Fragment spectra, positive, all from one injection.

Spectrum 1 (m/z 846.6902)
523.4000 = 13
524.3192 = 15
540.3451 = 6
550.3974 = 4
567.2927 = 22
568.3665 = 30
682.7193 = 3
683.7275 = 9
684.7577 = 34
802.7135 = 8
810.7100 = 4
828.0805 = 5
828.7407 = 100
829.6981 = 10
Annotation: Ion formula probably C48H97NO8P+. A better scan would help confirm this. Some main peaks are unassigned, so the spectrum may be mixed. Eluted at 23.7 min.

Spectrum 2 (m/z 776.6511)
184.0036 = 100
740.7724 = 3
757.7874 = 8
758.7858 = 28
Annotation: Ion formula probably C44H91NO7P+. A better scan would help confirm this. Eluted at 23.6 min.

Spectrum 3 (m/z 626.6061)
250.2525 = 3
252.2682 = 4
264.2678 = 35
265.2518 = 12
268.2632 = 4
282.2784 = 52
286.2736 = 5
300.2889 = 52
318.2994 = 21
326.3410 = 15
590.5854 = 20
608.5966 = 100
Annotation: Tentatively the lipid Cer 39:0;O3 (C39H79NO4, [M+H]+). Estimated probability 0.61. Eluted at 23.7 min.
Fragment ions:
- 264.2678 C18H34N+
- 265.2518 C18H33O+
- 268.2632 C17H34NO+
- 282.2784 C18H36NO+
- 286.2736 C17H36NO2+
- 300.2889 C18H38NO2+
- 318.2994 C18H40NO3+
- 326.3410 C21H44NO+
- 590.5854 C39H76NO2+ (2 H2O lost)
- 608.5966 C39H78NO3+ (H2O lost)

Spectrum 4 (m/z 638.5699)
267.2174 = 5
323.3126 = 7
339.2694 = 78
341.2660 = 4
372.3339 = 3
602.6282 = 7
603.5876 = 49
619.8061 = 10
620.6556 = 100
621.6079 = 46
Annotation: Ion formula probably C39H76NO5+. A better scan would help confirm this. Some main peaks are unassigned, so the spectrum may be mixed. Eluted at 23.6 min.

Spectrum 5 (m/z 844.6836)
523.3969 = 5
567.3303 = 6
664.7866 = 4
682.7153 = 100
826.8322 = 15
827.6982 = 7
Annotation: Ion formula probably C48H94NO10+. A better scan would help confirm this. Eluted at 23.7 min.

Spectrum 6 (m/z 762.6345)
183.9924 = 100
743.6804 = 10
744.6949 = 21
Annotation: Ion formula probably C43H89NO7P+. A better scan would help confirm this. Eluted at 23.4 min.

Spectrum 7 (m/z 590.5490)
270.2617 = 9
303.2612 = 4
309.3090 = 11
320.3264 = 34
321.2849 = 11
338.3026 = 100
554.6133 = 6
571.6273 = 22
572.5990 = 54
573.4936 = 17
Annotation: Ion formula C38H72NO3+; adduct and structure open. A better scan would help confirm this. Eluted at 23.5 min.

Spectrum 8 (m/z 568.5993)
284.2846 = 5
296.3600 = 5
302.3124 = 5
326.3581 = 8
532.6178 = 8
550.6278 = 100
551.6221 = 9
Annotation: Likely inorganic or metal-containing ion. Estimated probability 0.65. Eluted at 23.4 min.

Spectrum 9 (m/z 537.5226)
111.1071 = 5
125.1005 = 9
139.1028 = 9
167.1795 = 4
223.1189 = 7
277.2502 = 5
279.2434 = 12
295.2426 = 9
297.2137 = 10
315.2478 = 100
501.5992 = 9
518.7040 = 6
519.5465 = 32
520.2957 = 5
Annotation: Ion formula probably C35H69O3+. A better scan would help confirm this. Eluted at 23.7 min.

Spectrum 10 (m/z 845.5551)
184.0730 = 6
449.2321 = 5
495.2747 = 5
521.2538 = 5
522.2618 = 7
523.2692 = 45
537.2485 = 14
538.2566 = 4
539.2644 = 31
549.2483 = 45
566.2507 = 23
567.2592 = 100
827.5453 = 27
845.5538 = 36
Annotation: Likely formula C53H72N4O5 ([M+H]+, ion C53H73N4O5+). Class: Tetrapyrroles and derivatives. Estimated probability 0.73. Eluted at 23.5 min.
Fragment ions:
- 495.2747 C31H35N4O2+
- 521.2538 C32H33N4O3+
- 522.2618 C34H36NO4+
- 523.2692 C32H35N4O3+
- 537.2485 C32H33N4O4+
- 538.2566 C34H36NO5+
- 539.2644 C32H35N4O4+
- 549.2483 C33H33N4O4+
- 566.2507 C33H34N4O5+•
- 567.2592 C33H35N4O5+
- 827.5453 C53H71N4O4+ (H2O lost)
- 845.5538 C53H73N4O5+ (precursor)

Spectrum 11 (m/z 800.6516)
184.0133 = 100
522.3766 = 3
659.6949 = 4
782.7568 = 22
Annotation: Ion formula probably C46H91NO7P+. A better scan would help confirm this. Estimated probability 0.70. Eluted at 23.6 min.

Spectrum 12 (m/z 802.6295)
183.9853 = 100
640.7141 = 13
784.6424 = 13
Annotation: Ion formula probably C45H89NO8P+. Some main peaks are unassigned, so the spectrum may be mixed. Eluted at 23.2 min.

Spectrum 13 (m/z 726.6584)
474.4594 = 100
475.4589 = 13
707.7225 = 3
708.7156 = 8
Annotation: Ion formula probably C44H88NO6+. A better scan would help confirm this. Some main peaks are unassigned, so the spectrum may be mixed. Eluted at 23.1 min.

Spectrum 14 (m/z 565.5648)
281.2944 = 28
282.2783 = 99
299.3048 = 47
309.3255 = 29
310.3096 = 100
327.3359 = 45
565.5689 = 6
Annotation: Likely N-[2-(hexadecanoylamino)ethyl]octadecanamide, CCCCCCCCCCCCCCCCCC(=O)NCCNC(=O)CCCCCCCCCCCCCCC or a close isomer (C36H72N2O2, [M+H]+). Class: Fatty Acyls. Estimated probability 0.73. Eluted at 23.1 min.
Chance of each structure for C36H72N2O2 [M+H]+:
- N-[2-(hexadecanoylamino)ethyl]octadecanamide, CCCCCCCCCCCCCCCCCC(=O)NCCNC(=O)CCCCCCCCCCCCCCC, p=0.73
- something else, p=0.27
Fragment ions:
- 281.2944 C18H37N2+
- 282.2783 C18H36NO+
- 299.3048 C18H39N2O+
- 309.3255 C20H41N2+
- 310.3096 C20H40NO+
- 327.3359 C20H43N2O+
- 565.5689 C36H73N2O2+ (precursor)

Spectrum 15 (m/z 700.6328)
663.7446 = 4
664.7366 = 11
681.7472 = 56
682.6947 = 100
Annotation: Ion formula probably C42H84NO6+. What was isolated is the M+2 isotope of that ion. Eluted at 23.6 min.

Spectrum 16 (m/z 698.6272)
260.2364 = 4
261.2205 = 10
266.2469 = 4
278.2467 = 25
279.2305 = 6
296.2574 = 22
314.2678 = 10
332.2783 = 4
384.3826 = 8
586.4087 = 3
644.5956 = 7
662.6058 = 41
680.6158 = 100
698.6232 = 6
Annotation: Likely formula C42H83NO6 ([M+H]+, ion C42H84NO6+). Estimated probability 0.99. Eluted at 23.2 min.
Fragment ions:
- 261.2205 C18H29O+
- 278.2467 C18H32NO+
- 279.2305 C18H31O2+
- 296.2574 C18H34NO2+
- 314.2678 C18H36NO3+
- 384.3826 C24H50NO2+
- 644.5956 C42H78NO3+ (3 H2O lost)
- 662.6058 C42H80NO4+ (2 H2O lost)
- 680.6158 C42H82NO5+ (H2O lost)
- 698.6232 C42H84NO6+ (precursor)

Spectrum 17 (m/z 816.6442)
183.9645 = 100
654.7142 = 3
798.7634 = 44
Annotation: Likely formula C46H90NO8P ([M+H]+, ion C46H91NO8P+). Class: Glycerophospholipids. A better scan would help confirm this. Estimated probability 0.80. Eluted at 23.6 min.
Fragment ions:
- 183.9645 C2H3NO7P+

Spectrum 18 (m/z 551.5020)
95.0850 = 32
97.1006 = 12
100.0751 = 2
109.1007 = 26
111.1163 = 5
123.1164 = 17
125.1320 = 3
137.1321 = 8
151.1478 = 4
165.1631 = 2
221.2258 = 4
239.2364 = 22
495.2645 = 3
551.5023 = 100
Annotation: Ion formula C35H67O4+; adduct and structure open. Class: Glycerolipids. Estimated probability 1.00. Eluted at 23.5 min.
Fragment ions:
- 95.0850 C7H11+
- 97.1006 C7H13+
- 109.1007 C8H13+
- 111.1163 C8H15+
- 123.1164 C9H15+
- 125.1320 C9H17+
- 137.1321 C10H17+
- 151.1478 C11H19+
- 165.1631 C12H21+
- 221.2258 C16H29+
- 239.2364 C16H31O+
- 551.5023 C35H67O4+ (precursor)

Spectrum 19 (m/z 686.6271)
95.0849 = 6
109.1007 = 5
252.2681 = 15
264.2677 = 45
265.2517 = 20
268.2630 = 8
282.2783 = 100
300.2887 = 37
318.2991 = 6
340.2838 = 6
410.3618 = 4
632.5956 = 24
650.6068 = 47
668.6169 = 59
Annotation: Tentatively the lipid Cer 41:0;O5 (C41H83NO6, [M+H]+). Estimated probability 0.51. Eluted at 23.7 min.
Fragment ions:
- 95.0849 C7H11+
- 109.1007 C8H13+
- 252.2681 C17H34N+
- 264.2677 C18H34N+
- 265.2517 C18H33O+
- 268.2630 C17H34NO+
- 282.2783 C18H36NO+
- 300.2887 C18H38NO2+
- 318.2991 C18H40NO3+
- 340.2838 C20H38NO3+
- 632.5956 C41H78NO3+ (3 H2O lost)
- 650.6068 C41H80NO4+ (2 H2O lost)
- 668.6169 C41H82NO5+ (H2O lost)

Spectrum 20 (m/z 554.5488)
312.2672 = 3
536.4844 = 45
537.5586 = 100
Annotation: Ion formula probably C35H72NO3+. Another ion of the same compound would help confirm this. Some main peaks are unassigned, so the spectrum may be mixed. Eluted at 23.7 min.

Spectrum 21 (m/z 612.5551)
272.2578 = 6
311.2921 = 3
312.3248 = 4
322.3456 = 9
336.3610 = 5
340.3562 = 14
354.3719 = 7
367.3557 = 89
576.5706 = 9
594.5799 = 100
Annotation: Likely inorganic or metal-containing ion. A better scan would help confirm this. Estimated probability 0.78. Eluted at 23.6 min.

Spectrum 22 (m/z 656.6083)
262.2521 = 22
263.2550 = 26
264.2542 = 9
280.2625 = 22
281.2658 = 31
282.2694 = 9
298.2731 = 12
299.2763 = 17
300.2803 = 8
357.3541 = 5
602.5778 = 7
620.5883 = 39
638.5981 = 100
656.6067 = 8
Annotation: Ion formula probably C40H80NO5+. What was isolated is the M+2 isotope of that ion. Eluted at 23.5 min.

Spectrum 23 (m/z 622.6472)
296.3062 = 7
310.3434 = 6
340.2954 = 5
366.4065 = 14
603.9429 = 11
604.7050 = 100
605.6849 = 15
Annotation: Likely inorganic or metal-containing ion. A better scan would help confirm this. Estimated probability 0.78. Eluted at 23.7 min.

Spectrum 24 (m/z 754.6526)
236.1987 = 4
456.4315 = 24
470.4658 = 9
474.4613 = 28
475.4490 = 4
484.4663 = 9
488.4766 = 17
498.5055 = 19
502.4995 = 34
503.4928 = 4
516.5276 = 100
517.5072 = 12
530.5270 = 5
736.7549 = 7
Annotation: Ion formula C45H88NO7+; adduct and structure open. A better scan would help confirm this. Eluted at 23.3 min.

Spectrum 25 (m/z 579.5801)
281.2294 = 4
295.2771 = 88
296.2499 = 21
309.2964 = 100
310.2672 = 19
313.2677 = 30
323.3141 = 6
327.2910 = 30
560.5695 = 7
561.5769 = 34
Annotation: Ion formula C37H75N2O2+; adduct and structure open. A better scan would help confirm this. Eluted at 23.8 min.

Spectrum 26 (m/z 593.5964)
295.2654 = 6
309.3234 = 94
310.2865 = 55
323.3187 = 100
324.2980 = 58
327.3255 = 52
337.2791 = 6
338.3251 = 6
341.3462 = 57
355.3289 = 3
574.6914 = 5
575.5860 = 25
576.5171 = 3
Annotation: Ion formula probably C38H77N2O2+. Eluted at 23.7 min.

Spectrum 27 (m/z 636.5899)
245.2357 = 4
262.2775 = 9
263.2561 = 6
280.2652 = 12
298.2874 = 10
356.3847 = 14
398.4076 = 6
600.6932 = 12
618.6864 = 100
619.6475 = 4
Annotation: Ion formula C40H78NO4+; adduct and structure open. A better scan would help confirm this. Some main peaks are unassigned, so the spectrum may be mixed. Eluted at 23.4 min.

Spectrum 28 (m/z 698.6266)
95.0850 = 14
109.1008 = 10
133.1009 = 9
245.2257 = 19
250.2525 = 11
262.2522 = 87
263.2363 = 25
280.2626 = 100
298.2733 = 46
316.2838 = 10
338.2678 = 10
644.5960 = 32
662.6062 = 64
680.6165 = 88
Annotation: Likely formula C42H83NO6 ([M+H]+, ion C42H84NO6+). Class: Sphingolipids. Estimated probability 0.99. Eluted at 23.7 min.
Fragment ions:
- 95.0850 C7H11+
- 109.1008 C8H13+
- 133.1009 C10H13+
- 245.2257 C18H29+
- 250.2525 C17H32N+
- 262.2522 C18H32N+
- 263.2363 C18H31O+
- 280.2626 C18H34NO+
- 298.2733 C18H36NO2+
- 316.2838 C18H38NO3+
- 338.2678 C20H36NO3+
- 644.5960 C42H78NO3+ (3 H2O lost)
- 662.6062 C42H80NO4+ (2 H2O lost)
- 680.6165 C42H82NO5+ (H2O lost)

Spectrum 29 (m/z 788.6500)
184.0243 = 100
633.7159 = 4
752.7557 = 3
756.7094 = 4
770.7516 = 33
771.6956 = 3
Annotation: Ion formula probably C45H91NO7P+. Eluted at 23.6 min.

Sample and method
Source given for the study: soil microbial community
Instrument: LTQ Orbitrap Velos Pro
Method: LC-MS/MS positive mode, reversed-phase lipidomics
Material: arid grassland soil
Time: 20 min after wet-up
Treatment: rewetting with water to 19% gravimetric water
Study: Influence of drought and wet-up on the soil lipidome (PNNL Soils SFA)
